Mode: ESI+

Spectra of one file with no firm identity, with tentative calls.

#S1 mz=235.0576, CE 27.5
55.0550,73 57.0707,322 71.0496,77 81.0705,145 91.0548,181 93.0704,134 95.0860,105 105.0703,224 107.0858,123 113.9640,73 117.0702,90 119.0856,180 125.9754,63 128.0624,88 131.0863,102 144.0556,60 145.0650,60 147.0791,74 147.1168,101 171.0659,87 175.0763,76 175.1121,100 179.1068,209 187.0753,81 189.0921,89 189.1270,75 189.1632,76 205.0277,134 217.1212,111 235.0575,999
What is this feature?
Tentative composition C10H12NaO5+.
Peak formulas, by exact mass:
- m/z 235.0575 C10H12NaO5+ (precursor)
- m/z 171.0659 C8H11O4+ (loss of C2HNaO)
- m/z 147.0791 C8H12NaO+ (loss of C2O4)
- m/z 144.0556 C8H9NaO+•
- m/z 117.0702 C9H9+
- m/z 107.0858 C8H11+
- m/z 105.0703 C8H9+
- m/z 95.0860 C7H11+
- m/z 93.0704 C7H9+
- m/z 91.0548 C7H7+
- m/z 81.0705 C6H9+
- m/z 71.0496 C4H7O+
- m/z 57.0707 C4H9+
- m/z 55.0550 C4H7+

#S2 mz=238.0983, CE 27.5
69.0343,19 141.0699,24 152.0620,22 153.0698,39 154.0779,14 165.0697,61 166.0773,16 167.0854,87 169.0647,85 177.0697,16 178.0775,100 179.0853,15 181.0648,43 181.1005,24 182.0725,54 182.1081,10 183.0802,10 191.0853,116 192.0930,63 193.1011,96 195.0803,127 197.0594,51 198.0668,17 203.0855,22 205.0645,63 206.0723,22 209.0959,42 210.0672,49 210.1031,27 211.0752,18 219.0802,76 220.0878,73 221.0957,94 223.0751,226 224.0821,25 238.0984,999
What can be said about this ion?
Tentative composition C11H13FN3O2+.
Peak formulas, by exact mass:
- m/z 238.0984 C11H13FN3O2+ (precursor)
- m/z 223.0751 C10H10FN3O2+•
- m/z 221.0957 C11H12FN3O+•
- m/z 220.0878 C11H11FN3O+ (loss of H2O)
- m/z 219.0802 C11H10FN3O+•
- m/z 210.1031 C10H13FN3O+ (loss of CO)
- m/z 210.0672 C9H9FN3O2+ (loss of C2H4)
- m/z 209.0959 C10H12FN3O+•
- m/z 206.0723 C10H9FN3O+ (loss of CH4O)
- m/z 205.0645 C10H8FN3O+•
- m/z 198.0668 C8H9FN3O2+ (loss of C3H4)
- m/z 197.0594 C8H8FN3O2+•
- m/z 195.0803 C9H10FN3O+•
- m/z 193.1011 C10H12FN3+•
- m/z 192.0930 C10H11FN3+ (loss of CH2O2)
- m/z 191.0853 C10H10FN3+•
- m/z 182.1081 C9H13FN3+ (loss of C2O2)
- m/z 181.1005 C9H12FN3+•
- m/z 181.0648 C8H8FN3O+•
- m/z 178.0775 C9H9FN3+ (loss of C2H4O2)
- m/z 169.0647 C7H8FN3O+•
- m/z 167.0854 C8H10FN3+•
- m/z 166.0773 C8H9FN3+ (loss of C3H4O2)
- m/z 165.0697 C8H8FN3+•
- m/z 154.0779 C7H9FN3+ (loss of C4H4O2)
- m/z 153.0698 C7H8FN3+•
- m/z 152.0620 C7H7FN3+ (loss of C4H6O2)
- m/z 141.0699 C6H8FN3+•
- m/z 69.0343 C4H5O+

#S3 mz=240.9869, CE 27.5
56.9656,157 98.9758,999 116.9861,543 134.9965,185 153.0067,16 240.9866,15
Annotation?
Likely inorganic or metal-containing ion.

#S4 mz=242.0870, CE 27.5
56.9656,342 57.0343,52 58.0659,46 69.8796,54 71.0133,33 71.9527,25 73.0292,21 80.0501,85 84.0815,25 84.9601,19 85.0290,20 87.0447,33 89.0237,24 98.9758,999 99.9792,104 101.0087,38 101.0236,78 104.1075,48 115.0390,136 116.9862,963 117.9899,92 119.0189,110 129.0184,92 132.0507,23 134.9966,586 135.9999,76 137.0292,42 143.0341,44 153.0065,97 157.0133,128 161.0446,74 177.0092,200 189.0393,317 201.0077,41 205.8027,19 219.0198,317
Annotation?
Tentative composition C7H16NO8+. The call may need more than this one scan. Some main peaks are unassigned, so the spectrum may be mixed.

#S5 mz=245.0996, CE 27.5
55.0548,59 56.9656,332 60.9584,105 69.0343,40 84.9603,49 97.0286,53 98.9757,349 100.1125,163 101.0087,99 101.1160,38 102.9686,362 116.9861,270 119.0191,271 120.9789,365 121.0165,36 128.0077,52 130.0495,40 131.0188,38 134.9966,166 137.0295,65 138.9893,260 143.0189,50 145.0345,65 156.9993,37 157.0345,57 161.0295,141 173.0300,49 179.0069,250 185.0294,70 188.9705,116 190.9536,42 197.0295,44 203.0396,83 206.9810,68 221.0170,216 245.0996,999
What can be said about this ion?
By mass alone: 55.0548 C4H7+. No formula scored well. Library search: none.

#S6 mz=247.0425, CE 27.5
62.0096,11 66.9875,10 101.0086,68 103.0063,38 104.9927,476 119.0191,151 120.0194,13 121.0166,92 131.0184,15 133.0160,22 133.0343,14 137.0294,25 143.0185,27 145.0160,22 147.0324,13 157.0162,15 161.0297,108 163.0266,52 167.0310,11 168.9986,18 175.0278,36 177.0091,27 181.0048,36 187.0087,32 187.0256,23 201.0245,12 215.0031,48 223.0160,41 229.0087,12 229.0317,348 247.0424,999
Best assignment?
Ion C7H12NaO8+, likely [M+Na]+ of C7H12O8; structure open.

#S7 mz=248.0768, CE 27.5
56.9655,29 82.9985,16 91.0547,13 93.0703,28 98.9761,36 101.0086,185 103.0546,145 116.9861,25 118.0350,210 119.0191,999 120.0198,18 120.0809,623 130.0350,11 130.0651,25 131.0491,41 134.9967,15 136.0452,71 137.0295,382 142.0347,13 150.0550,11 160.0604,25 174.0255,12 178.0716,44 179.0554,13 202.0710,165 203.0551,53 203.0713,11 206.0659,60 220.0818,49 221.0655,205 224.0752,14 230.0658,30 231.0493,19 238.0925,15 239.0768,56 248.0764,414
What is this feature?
Losses from the precursor: HCN to 221.0655, CH2O2 to 202.0710. No formula scored well. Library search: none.

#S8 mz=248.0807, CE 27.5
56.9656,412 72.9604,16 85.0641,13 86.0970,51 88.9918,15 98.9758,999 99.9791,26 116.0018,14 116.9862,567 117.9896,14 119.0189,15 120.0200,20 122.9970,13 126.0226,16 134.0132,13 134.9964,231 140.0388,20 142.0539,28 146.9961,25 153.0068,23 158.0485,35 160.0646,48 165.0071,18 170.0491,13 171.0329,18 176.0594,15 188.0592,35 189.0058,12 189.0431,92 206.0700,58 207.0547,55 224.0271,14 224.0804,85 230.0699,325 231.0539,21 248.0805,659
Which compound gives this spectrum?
Likely calcium adduct ion: CaC8H18NO5+.
